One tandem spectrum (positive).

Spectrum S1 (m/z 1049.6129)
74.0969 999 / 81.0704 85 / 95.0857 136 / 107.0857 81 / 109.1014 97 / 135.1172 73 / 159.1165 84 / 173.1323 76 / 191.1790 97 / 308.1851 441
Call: Low-mass fragments fit 109.1014 C8H13+, 107.0857 C8H11+, 95.0857 C7H11+, 81.0704 C6H9+. Elutes at 11.3 min.

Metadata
Source given for the study: environmental samples
Mass spectrometer: Q Exactive HF
Preparation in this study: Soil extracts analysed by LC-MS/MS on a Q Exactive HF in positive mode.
Setting: forest
Material: forest soil
Method: positive mode LC-MS/MS, Q Exactive HF
Project: Tuebingen Forest Soil Meta-Metabolome
Repository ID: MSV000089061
